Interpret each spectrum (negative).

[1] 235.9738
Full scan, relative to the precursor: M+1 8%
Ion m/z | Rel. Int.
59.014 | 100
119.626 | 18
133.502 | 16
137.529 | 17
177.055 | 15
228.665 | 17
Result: Likely inorganic or metal-containing ion. This scan alone may not settle the call. Estimated probability 0.78. Retention 624 s. Energy setting: 77.

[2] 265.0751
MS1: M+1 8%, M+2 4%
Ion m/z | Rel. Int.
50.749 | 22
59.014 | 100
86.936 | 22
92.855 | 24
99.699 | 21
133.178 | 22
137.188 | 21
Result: Best ion formula, uncertain: C10H17O6S-. Much of the strong signal is not assigned to this ion. Retention 624 s. Energy setting: 77.

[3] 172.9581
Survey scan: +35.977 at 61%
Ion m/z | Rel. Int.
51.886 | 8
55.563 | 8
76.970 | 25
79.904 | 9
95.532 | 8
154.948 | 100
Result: Composition C2H5O5S2-; not identified further. This scan alone may not settle the call. Estimated probability 0.92. Retention 624 s. Energy setting: 77.
Peak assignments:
- 154.948 = C2H3O4S2- (loss of H2O)
- 76.970 = CHO2S- (loss of CH4O3S)

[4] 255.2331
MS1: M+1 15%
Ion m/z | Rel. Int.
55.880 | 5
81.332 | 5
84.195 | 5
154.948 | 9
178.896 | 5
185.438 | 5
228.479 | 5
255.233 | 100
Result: Composition C16H31O2-; not identified further. This scan alone may not settle the call. Retention 625 s. Energy setting: 77.

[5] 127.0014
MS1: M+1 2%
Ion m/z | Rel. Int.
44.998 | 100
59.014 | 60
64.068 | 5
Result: Likely salt cluster ion: C3H4O4Na-. This scan alone may not settle the call. Estimated probability 0.95. Retention 625 s. Energy setting: 77.

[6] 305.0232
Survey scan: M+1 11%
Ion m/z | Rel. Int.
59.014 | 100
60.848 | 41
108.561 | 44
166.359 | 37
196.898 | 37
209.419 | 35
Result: Likely salt cluster ion: C8H12O8Na3-. This scan alone may not settle the call. Estimated probability 0.95. Retention 626 s. Energy setting: 77.

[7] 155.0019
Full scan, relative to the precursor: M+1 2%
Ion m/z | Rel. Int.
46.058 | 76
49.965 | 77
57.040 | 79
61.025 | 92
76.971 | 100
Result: Best ion formula, uncertain: C3H7O5S-. This scan alone may not settle the call. Retention 626 s. Energy setting: 77.

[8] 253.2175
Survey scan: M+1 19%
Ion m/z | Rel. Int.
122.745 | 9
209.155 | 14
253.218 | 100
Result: Composition C16H29O2-; not identified further. This scan alone may not settle the call. Estimated probability 0.90. Retention 626 s. Energy setting: 77.
Peak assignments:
- 253.218 = precursor
- 209.155 = C13H21O2- (loss of C3H8)

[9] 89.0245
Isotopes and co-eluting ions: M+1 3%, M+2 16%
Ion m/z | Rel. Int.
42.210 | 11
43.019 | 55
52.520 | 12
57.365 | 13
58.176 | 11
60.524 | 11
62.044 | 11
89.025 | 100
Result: Composition C3H5O3-; not identified further. This scan alone may not settle the call. Retention 626 s. Energy setting: 77.

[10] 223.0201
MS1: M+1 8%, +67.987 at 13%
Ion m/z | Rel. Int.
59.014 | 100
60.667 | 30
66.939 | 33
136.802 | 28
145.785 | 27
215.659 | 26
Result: Likely salt cluster ion: C6H9O6Na2-. This scan alone may not settle the call. Estimated probability 0.95. Retention 626 s. Energy setting: 77.

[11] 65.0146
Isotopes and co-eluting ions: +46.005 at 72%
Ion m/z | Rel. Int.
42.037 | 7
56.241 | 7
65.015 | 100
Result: Best ion formula, uncertain: C3HN2-. This scan alone may not settle the call. Retention 627 s. Energy setting: 77.

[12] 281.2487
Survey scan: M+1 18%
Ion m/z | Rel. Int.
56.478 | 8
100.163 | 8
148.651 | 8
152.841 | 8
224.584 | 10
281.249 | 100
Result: Composition C18H33O2-; not identified further. This scan alone may not settle the call. Retention 627 s. Energy setting: 77.

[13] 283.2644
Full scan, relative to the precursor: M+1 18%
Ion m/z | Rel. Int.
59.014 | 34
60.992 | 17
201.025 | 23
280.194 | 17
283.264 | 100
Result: Ion C18H35O2-, likely [M-H]- of C18H36O2; structure open. Retention 627 s. Energy setting: 77.

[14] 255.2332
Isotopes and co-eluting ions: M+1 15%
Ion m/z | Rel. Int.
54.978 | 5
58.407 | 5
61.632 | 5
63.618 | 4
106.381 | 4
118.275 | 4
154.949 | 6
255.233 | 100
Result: Composition C16H31O2-; not identified further. This scan alone may not settle the call. Retention 628 s. Energy setting: 77.

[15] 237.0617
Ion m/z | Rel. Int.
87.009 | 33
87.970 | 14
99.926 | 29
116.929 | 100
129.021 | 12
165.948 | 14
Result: Best ion formula, uncertain: C8H13O8-. Much of the strong signal is not assigned to this ion. The spectrum may be mixed. Retention 629 s. Energy setting: 77.

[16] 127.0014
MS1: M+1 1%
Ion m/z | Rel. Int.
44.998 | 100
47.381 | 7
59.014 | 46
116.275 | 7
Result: Likely salt cluster ion: C3H4O4Na-. Estimated probability 0.97. Retention 629 s. Energy setting: 77.

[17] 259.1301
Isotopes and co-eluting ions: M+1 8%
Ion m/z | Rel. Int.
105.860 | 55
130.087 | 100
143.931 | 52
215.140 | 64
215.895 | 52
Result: Best ion formula, uncertain: C11H19N2O5-. Estimated probability 0.88. Retention 629 s. Energy setting: 77.
Structure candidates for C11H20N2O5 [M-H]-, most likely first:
- gamma-Glutamylleucine, CC(C)CC(NC(=O)CCC(N)C(=O)O)C(=O)O (0.06)
- gamma-Glu-Ile, CCC(C)C(NC(=O)CCC(N)C(=O)O)C(=O)O (0.05)
- CC(C)CC(NC(=O)CNC(=O)C(C)O)C(=O)O (in silico) (0.03)
- not listed (0.86)
Peak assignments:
- 215.140 = C10H19N2O3- (loss of CO2)
- 130.087 = C6H12NO2-

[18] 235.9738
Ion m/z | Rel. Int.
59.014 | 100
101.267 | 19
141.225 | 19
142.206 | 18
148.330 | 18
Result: Likely inorganic or metal-containing ion. This scan alone may not settle the call. Estimated probability 0.78. Retention 629 s. Energy setting: 77.

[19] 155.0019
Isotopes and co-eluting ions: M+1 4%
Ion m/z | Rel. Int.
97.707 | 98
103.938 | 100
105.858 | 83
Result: Best ion formula, uncertain: C3H7O5S-. This scan alone may not settle the call. Retention 630 s. Energy setting: 77.

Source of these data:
Sample origin: Escherichia coli
Acquired on: Thermo Orbitrap Exploris 240
Material: bacterial cell pellet
Treatment: untreated growth control
Strain: clinical isolate
Time: 0 h
Data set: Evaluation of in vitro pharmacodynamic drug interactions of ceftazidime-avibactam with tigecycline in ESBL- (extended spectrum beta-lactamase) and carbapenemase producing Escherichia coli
